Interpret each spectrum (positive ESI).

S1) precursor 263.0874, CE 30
148.0602:100[C5H10NO4+] 88.0397:85[C3H6NO2+] 130.0498:85[C5H8NO3+] 185.0554:82[C7H9N2O4+ (C2H6O3 lost)] 84.0449:51[C4H6NO+] 263.0869:42[C9H15N2O7+ (precursor)] 102.0552:37[C4H8NO2+] 203.0660:33[C7H11N2O5+ (C2H4O2 lost)] 136.0392:33[C7H6NO2+] 245.0764:32[C9H13N2O6+ (H2O lost)] 228.0499:32[C9H10NO6+ (H2O + NH3 lost)] 70.0293:30[C3H4NO+] 217.0816:23[C8H13N2O5+ (CH2O2 lost)] 164.0339:18[C8H6NO3+ (CH9NO4 lost)] 182.0445:16[C8H8NO4+ (CH7NO3 lost)] 199.0709:11[C8H11N2O4+ (CH2O2 + H2O lost)] 157.0606:9[C6H9N2O3+] 227.0658:9[C9H11N2O5+ (2 H2O lost)] 181.0605:8[C8H9N2O3+ (CH6O4 lost)] 200.0554:6[C8H10NO5+ (CH5NO2 lost)] 167.0449:6[C7H7N2O3+ (C2H8O4 lost)] 139.0500:6[C6H7N2O2+] 74.0242:4[C2H4NO2+] 85.0289:4[C4H5O2+] 134.0448:4[C4H8NO4+] 210.0394:3 86.0969:3 153.0656:3
Best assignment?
Ion C9H15N2O7+, likely [M+H]+ of C9H14N2O7; structure open. Class: Carboxylic acids and derivatives.
Structure candidates for C9H14N2O7 [M+H]+, most likely first: 30% Asp-Glu, NC(CC(=O)O)C(=O)NC(CCC(=O)O)C(=O)O | 70% none of these

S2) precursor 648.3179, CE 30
648.3171:100[C30H46N7O7S+ (precursor)] 129.1022:58[C6H13N2O+] 70.0657:42[C4H8N+] 138.0548:41[C7H8NO2+] 302.1494:22 84.0813:22[C5H10N+] 219.0797:12 202.0528:11[C8H12NO3S+] 155.0814:8[C7H11N2O2+] 347.1740:6 430.2441:5 584.3198:5[C29H42N7O6+ (CH4OS lost)] 283.1754:4[C12H27O7+] 86.0969:4[C5H12N+] 212.1393:4[C10H18N3O2+] 226.1545:4[C11H20N3O2+] 127.0866:4[C6H11N2O+] 188.0702:4[C11H10NO2+] 276.1370:4 205.0969:4[C11H13N2O2+] 72.0340:4 56.0501:3[C3H6N+] 184.1079:2 139.0866:2 240.1341:2 110.0715:2 209.1284:2 248.1389:2
Which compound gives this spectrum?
Ion C30H46N7O7S+, likely [M+H]+ of C30H45N7O7S; structure open.

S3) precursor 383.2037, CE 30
110.0715:100[C5H8N3+] 383.2036:56[C16H27N6O5+ (precursor)] 70.0657:54[C4H8N+] 223.1551:49 251.1499:37[C12H19N4O2+] 244.1653:29[C11H22N3O3+] 178.1337:26[C10H16N3+] 167.0814:19[C8H11N2O2+] 84.0813:17[C5H10N+] 86.0969:14[C5H12N+] 259.0746:13 56.0502:12[C3H6N+] 195.0764:11[C9H11N2O3+] 84.0449:11[C4H6NO+] 217.1335:10[C13H17N2O+] 147.1128:10[C6H15N2O2+] 138.0661:10[C6H8N3O+] 129.1023:8[C6H13N2O+] 196.0603:8[C9H10NO4+] 178.0497:7[C9H8NO3+] 130.0862:5[C6H12NO2+] 133.0608:5[C4H9N2O3+] 102.0554:5[C4H8NO2+] 226.1546:5[C11H20N3O2+] 246.1447:5[C10H20N3O4+] 120.0808:4 83.0609:4 115.0392:3
What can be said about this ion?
Ion formula probably C16H27N6O5+.

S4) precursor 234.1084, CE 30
60.0451:100[C2H6NO+] 147.0763:70[C5H11N2O3+ (C3H5NO2 lost)] 130.0499:56[C5H8NO3+] 217.0818:29[C8H13N2O5+ (NH3 lost)] 105.0661:27[C3H9N2O2+] 234.1082:25[C8H16N3O5+ (precursor)] 170.0447:17[C7H8NO4+ (CH8N2O lost)] 199.0713:15[C8H11N2O4+ (H2O + NH3 lost)] 84.0449:14[C4H6NO+] 70.0293:8[C3H4NO+] 216.0975:6[C8H14N3O4+ (H2O lost)] 101.0714:6[C4H9N2O+] 181.0605:5[C8H9N2O3+ (2 H2O + NH3 lost)] 171.0763:5[C7H11N2O3+ (CH5NO2 lost)] 189.0868:4 200.0552:2
Which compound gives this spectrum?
Tentatively Ser-Gln, NC(=O)CCC(NC(=O)C(N)CO)C(=O)O or a related isomer (C8H15N3O5, [M+H]+). Class: Carboxylic acids and derivatives.
Structure candidates for C8H15N3O5 [M+H]+, most likely first: 64% Ser-Gln, NC(=O)CCC(NC(=O)C(N)CO)C(=O)O | 36% none of these

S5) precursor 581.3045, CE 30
581.3037:100[C25H41N8O8+ (precursor)] 156.0766:96[C6H10N3O2+] 110.0714:54[C5H8N3+] 70.0657:54[C4H8N+] 381.1874:24[C16H25N6O5+] 564.2769:17[C25H38N7O8+ (NH3 lost)] 352.1972:13 563.2930:12[C25H39N8O7+ (H2O lost)] 226.1181:11[C10H16N3O3+] 244.1288:11[C10H18N3O4+] 225.0978:10 169.1333:9[C9H17N2O+] 290.1607:9 115.0867:9[C5H11N2O+] 140.0705:8[C7H10NO2+] 267.1087:6[C11H15N4O4+] 249.0978:6 173.1281:6[C8H17N2O2+] 338.1809:5[C14H28NO8+] 184.1079:5[C8H14N3O2+] 212.1026:4[C9H14N3O3+] 147.0764:4 86.0969:3 83.0608:3 207.0873:3 302.1609:3 101.0712:3 198.1235:3
Identity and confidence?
Ion C25H41N8O8+, likely [M+H]+ of C25H40N8O8; structure open.

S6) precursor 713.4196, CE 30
713.4183:100[C32H57N8O10+ (precursor)] 70.0657:83[C4H8N+] 226.1182:76[C10H16N3O3+] 115.0867:32[C5H11N2O+] 486.2553:22[C21H36N5O8+] 198.1236:17[C9H16N3O2+] 339.2022:16 129.1022:16[C6H13N2O+] 84.0813:14[C5H10N+] 148.0602:8[C5H10NO4+] 197.1283:6[C10H17N2O2+] 86.0969:6[C5H12N+] 101.0712:5[C4H9N2O+] 196.1441:5[C10H18N3O+] 469.2283:5 371.1918:5 214.1544:5[C10H20N3O2+] 84.0448:4[C4H6NO+] 129.0659:3[C5H9N2O2+] 389.2037:3 224.1392:3 261.1449:3 130.0496:3 157.0608:2 102.0553:2 183.1493:2 242.1497:2 72.0813:2
Which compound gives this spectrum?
Ion C32H57N8O10+, likely [M+H]+ of C32H56N8O10; structure open.

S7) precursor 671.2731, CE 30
336.1396:100 231.0973:65[C9H15N2O5+] 203.1024:60[C8H15N2O4+] 140.0705:18[C7H10NO2+] 74.0606:16[C3H8NO+] 70.0658:13[C4H8N+] 217.0820:12[C8H13N2O5+] 168.0654:12[C8H10NO3+] 185.0919:10[C8H13N2O3+] 318.1294:9[C12H20N3O7+] 102.0553:9[C4H8NO2+] 101.0712:8[C4H9N2O+] 84.0449:8[C4H6NO+] 226.1182:8[C10H16N3O3+] 106.0502:7[C3H8NO3+] 199.0712:6[C8H11N2O4+] 425.2021:5[C18H33O11+] 159.0762:4[C6H11N2O3+] 257.0764:4[C10H13N2O6+] 129.1022:4 158.0812:3 455.2135:3 56.0502:3 86.0970:2 444.2442:2 170.0450:2 115.0866:2 141.0656:2
Annotation?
Ion C24H43N6O16+, likely [2M+H]+ of C12H21N3O8; structure open. This ion alone may not settle the call.

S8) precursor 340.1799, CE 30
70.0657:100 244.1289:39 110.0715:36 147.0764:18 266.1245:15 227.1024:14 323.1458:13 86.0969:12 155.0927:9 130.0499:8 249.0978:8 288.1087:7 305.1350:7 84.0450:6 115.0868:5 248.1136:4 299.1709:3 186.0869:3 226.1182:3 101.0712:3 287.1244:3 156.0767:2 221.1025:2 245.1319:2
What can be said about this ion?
Fragments with one fitting formula: 155.0927 C6H11N4O+, 130.0499 C5H8NO3+, 115.0868 C5H11N2O+, 110.0715 C5H8N3+, 86.0969 C5H12N+. Formula: undetermined. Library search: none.

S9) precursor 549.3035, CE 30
129.1022:100[C6H13N2O+] 549.3028:58[C26H41N6O7+ (precursor)] 84.0813:30[C5H10N+] 70.0657:18[C4H8N+] 187.1074:17[C8H15N2O3+] 136.0756:15[C8H10NO+] 363.2021:10[C18H27N4O4+] 200.1391:7[C9H18N3O2+] 207.1126:5[C11H15N2O2+] 315.2030:4[C14H27N4O4+] 61.0326:2
Best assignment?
Tentatively CC(NC(=O)C1CCCN1C(=O)C(CCCCN)NC(=O)C(C)NC(=O)C(N)Cc1ccc(O)cc1)C(=O)O or a related isomer (C26H40N6O7, [M+H]+).
Structure candidates for C26H40N6O7 [M+H]+, most likely first: 56% CC(NC(=O)C1CCCN1C(=O)C(CCCCN)NC(=O)C(C)NC(=O)C(N)Cc1ccc(O)cc1)C(=O)O | 44% none of these

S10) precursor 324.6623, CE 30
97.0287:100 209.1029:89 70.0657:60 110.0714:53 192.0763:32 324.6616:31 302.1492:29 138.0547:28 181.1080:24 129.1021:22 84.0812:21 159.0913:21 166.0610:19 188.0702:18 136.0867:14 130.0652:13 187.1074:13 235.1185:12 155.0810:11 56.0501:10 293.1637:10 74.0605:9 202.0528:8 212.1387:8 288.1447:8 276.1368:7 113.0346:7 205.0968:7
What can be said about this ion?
Fragments with one fitting formula: 113.0346 C4H5N2O2+, 110.0714 C5H8N3+, 97.0287 C5H5O2+, 84.0812 C5H10N+, 74.0605 C3H8NO+, 70.0657 C4H8N+. Formula: undetermined. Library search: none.

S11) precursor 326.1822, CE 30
156.0766:100[C6H10N3O2+] 110.0715:58[C5H8N3+] 326.1818:46[C14H24N5O4+ (precursor)] 72.0813:19[C4H10N+] 143.1177:16[C7H15N2O+] 255.1448:3 95.0607:3 308.1712:3 291.1448:2
What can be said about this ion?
Tentatively CC(N)C(=O)NC(C(=O)NC(Cc1cnc[nH]1)C(=O)O)C(C)C or a related isomer (C14H23N5O4, [M+H]+).
Structure candidates for C14H23N5O4 [M+H]+, most likely first: 58% CC(N)C(=O)NC(C(=O)NC(Cc1cnc[nH]1)C(=O)O)C(C)C | 42% none of these

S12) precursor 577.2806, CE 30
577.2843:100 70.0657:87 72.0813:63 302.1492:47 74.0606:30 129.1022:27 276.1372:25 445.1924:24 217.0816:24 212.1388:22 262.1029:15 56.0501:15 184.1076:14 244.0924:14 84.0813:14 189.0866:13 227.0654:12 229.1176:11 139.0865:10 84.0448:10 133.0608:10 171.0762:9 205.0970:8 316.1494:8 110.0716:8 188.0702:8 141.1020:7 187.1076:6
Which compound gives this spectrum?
Fragments with one fitting formula: 171.0762 C7H11N2O3+, 141.1020 C7H13N2O+, 139.0865 C7H11N2O+, 129.1022 C6H13N2O+, 110.0716 C5H8N3+, 84.0813 C5H10N+, 84.0448 C4H6NO+, 74.0606 C3H8NO+. Formula: undetermined. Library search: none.

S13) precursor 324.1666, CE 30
209.1031:100[C9H13N4O2+] 192.0766:31[C9H10N3O2+] 324.1661:27[C14H22N5O4+ (precursor)] 110.0715:25[C5H8N3+] 181.1082:21[C8H13N4O+] 166.0609:17[C7H8N3O2+] 136.0869:14[C7H10N3+] 70.0657:10[C4H8N+] 235.1186:6[C11H15N4O2+ (C3H7NO2 lost)] 302.1498:5 138.0550:4[C7H8NO2+] 187.1075:4 164.0818:4 129.1024:4 159.0914:3 84.0813:3 227.1138:3 306.1561:3 188.0702:3 116.0708:2 288.1451:2 156.0767:2 138.0660:2
Best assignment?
Ion C14H22N5O4+, likely [M+H]+ of C14H21N5O4; structure open.
Structure candidates for C14H21N5O4 [M+H]+, most likely first: 15% CC(NC(=O)C(N)Cc1cnc[nH]1)C(=O)N1CCCC1C(=O)O | 13% CC(N)C(=O)NC(Cc1cnc[nH]1)C(=O)N1CCCC1C(=O)O | 8% Cn1cnc(CC(NC(=O)CN)C(=O)N2CCCC2C(=O)O)c1 (in silico) | 7% CC(NC(=O)C(Cc1cnc[nH]1)NC(=O)C1CCCN1)C(=O)O | 57% none of these

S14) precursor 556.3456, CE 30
556.3458:100[C25H46N7O7+ (precursor)] 70.0657:39[C4H8N+] 101.0713:33[C4H9N2O+] 244.1653:24[C11H22N3O3+] 86.0969:21[C5H12N+] 157.1335:17[C8H17N2O+] 84.0449:17[C4H6NO+] 129.1023:15[C6H13N2O+] 372.2232:14 84.0813:11[C5H10N+] 226.1183:10[C10H16N3O3+] 147.1127:10[C6H15N2O2+] 355.1970:9[C16H27N4O5+] 185.1284:6[C9H17N2O2+] 226.1548:6[C11H20N3O2+] 115.0868:6[C5H11N2O+] 130.0863:5[C6H12NO2+] 354.2126:5 110.0716:5[C5H8N3+] 258.1446:4[C11H20N3O4+] 169.0970:4[C8H13N2O2+] 208.1075:3[C10H14N3O2+] 181.0972:3[C9H13N2O2+] 257.1609:2[C11H21N4O3+] 141.1023:2[C7H13N2O+] 209.0922:2[C10H13N2O3+] 337.1872:2[C16H25N4O4+] 180.1134:2[C9H14N3O+]
Best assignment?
Ion formula probably C25H46N7O7+.

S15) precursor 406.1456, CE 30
148.0602:100[C5H10NO4+] 84.0448:81[C4H6NO+] 102.0552:51[C4H8NO2+] 241.0814:44[C10H13N2O5+] 130.0498:27[C5H8NO3+] 259.0921:21[C10H15N2O6+] 195.0761:20[C9H11N2O3+] 213.0866:16[C9H13N2O4+] 388.1344:16[C15H22N3O9+ (H2O lost)] 167.0812:15[C8H11N2O2+] 231.0971:15[C9H15N2O5+] 406.1445:9[C15H24N3O10+ (precursor)] 370.1238:8[C15H20N3O8+ (2 H2O lost)] 129.0658:8[C5H9N2O2+] 352.1126:6 168.0654:4 56.0500:3
Which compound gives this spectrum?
Likely H-Glu-Glu-Glu-OH, NC(CCC(=O)O)C(=O)NC(CCC(=O)O)C(=O)NC(CCC(=O)O)C(=O)O or a close isomer (C15H23N3O10, [M+H]+).
Structure candidates for C15H23N3O10 [M+H]+, most likely first: 70% H-Glu-Glu-Glu-OH, NC(CCC(=O)O)C(=O)NC(CCC(=O)O)C(=O)NC(CCC(=O)O)C(=O)O | 30% none of these

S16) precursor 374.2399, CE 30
374.2394:100[C16H32N5O5+ (precursor)] 200.1393:48[C9H18N3O2+] 86.0969:45[C5H12N+] 147.1127:30[C6H15N2O2+] 84.0813:22[C5H10N+] 129.1023:21[C6H13N2O+] 130.0862:19[C6H12NO2+] 155.1178:15[C8H15N2O+] 183.1127:13[C9H15N2O2+] 357.2130:12[C16H29N4O5+ (NH3 lost)] 141.1021:11[C7H13N2O+] 228.1342:6[C10H18N3O3+] 260.1966:6[C12H26N3O3+] 70.0657:5[C4H8N+] 270.1805:4[C13H24N3O3+] 87.0558:3[C3H7N2O+] 244.1656:2[C11H22N3O3+] 138.0912:2[C8H12NO+] 110.0715:2 88.0398:2 69.0705:2 98.0241:1 252.1705:1 216.1340:1 56.0501:1 167.0815:1 339.2018:1 211.1078:1
What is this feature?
Tentatively asparagylleucyllysine, CC(C)CC(NC(=O)C(N)CC(N)=O)C(=O)NC(CCCCN)C(=O)O or a related isomer (C16H31N5O5, [M+H]+).
Structure candidates for C16H31N5O5 [M+H]+, most likely first: 20% asparagylleucyllysine, CC(C)CC(NC(=O)C(N)CC(N)=O)C(=O)NC(CCCCN)C(=O)O | 7% asparagylisoleucyllysine, CCC(C)C(NC(=O)C(N)CC(N)=O)C(=O)NC(CCCCN)C(=O)O | 73% none of these

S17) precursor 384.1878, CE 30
110.0714:100[C5H8N3+] 156.0765:91[C6H10N3O2+] 384.1860:36[C16H26N5O6+ (precursor)] 366.1765:16[C16H24N5O5+ (H2O lost)] 72.0813:12[C4H10N+] 201.1231:10[C9H17N2O3+] 70.0657:7[C4H8N+] 183.1123:7[C9H15N2O2+] 237.1340:7 255.1445:6[C11H19N4O3+] 209.1395:6 102.0553:5[C4H8NO2+] 84.0449:5[C4H6NO+] 164.1180:4[C9H14N3+] 156.1013:4[C8H14NO2+] 95.0608:4 223.1548:4 252.1533:4 224.1584:4 138.0658:3 111.0747:3 251.1495:3 138.0911:3 86.0968:3 56.0501:2 83.0608:2 84.0812:2 93.0451:2
Best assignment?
Tentatively CC(C)CC(NC(=O)C(Cc1cnc[nH]1)NC(=O)C(N)CC(=O)O)C(=O)O or a related isomer (C16H25N5O6, [M+H]+).

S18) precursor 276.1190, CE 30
84.0449:100[C4H6NO+] 130.0499:47[C5H8NO3+] 241.0816:43[C10H13N2O5+ (H2O + NH3 lost)] 258.1082:33[C10H16N3O5+ (H2O lost)] 129.0659:19[C5H9N2O2+] 223.0711:19[C10H11N2O4+ (2 H2O + NH3 lost)] 147.0763:14[C5H11N2O3+] 240.0977:13[C10H14N3O4+ (2 H2O lost)] 102.0552:10[C4H8NO2+] 195.0763:10[C9H11N2O3+ (CH7NO3 lost)] 213.0869:7[C9H13N2O4+ (CH5NO2 lost)] 212.1028:4[C9H14N3O3+ (CH2O2 + H2O lost)] 167.0816:4 101.0713:2
What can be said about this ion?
Tentatively gamma-Glutamylglutamine, NC(=O)CCC(NC(=O)CCC(N)C(=O)O)C(=O)O or a related isomer (C10H17N3O6, [M+H]+). Class: Carboxylic acids and derivatives.
Structure candidates for C10H17N3O6 [M+H]+, most likely first: 7% Gln-Glu, NC(=O)CCC(N)C(=O)NC(CCC(=O)O)C(=O)O | 7% Glu-Gln, NC(=O)CCC(NC(=O)C(N)CCC(=O)O)C(=O)O | 6% gamma-Glutamylglutamine, NC(=O)CCC(NC(=O)CCC(N)C(=O)O)C(=O)O | 80% none of these

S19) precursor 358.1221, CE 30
358.1216:100[C12H21N3NaO8+ (precursor)] 271.0899:10[C9H16N2NaO6+ (C3H5NO2 lost)] 253.0793:10[C9H14N2NaO5+] 314.0956:9[C10H17N3NaO7+ (C2H4O lost)] 227.0638:6[C7H12N2NaO5+] 236.0527:5[C9H11NNaO5+] 70.0658:5[C4H8N+] 128.0319:4[C3H7NNaO3+] 209.0531:4[C7H10N2NaO4+] 192.0265:4[C7H7NNaO4+] 340.1113:2[C12H19N3NaO7+ (H2O lost)] 86.0969:2[C5H12N+] 84.0814:2[C5H10N+] 96.0425:2[C3H7NNaO+] 257.0750:2[C8H14N2NaO6+] 129.1024:2[C6H13N2O+] 84.0449:2[C4H6NO+] 110.0717:2[C5H8N3+] 296.0857:2[C10H15N3NaO6+ (C2H6O2 lost)] 180.0265:1[C6H7NNaO4+] 279.0577:1 148.0602:1[C5H10NO4+] 225.0847:1[C8H14N2NaO4+] 226.1186:1[C10H16N3O3+] 170.0427:1[C5H9NNaO4+] 142.0471:1[C4H9NNaO3+] 156.0773:1[C6H10N3O2+] 152.0318:1[C5H7NNaO3+]
What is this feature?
Tentatively Thr-Glu-Ser, CC(O)C(N)C(=O)NC(CCC(=O)O)C(=O)NC(CO)C(=O)O or a related isomer (C12H21N3O8, [M+Na]+). This ion alone may not settle the call.
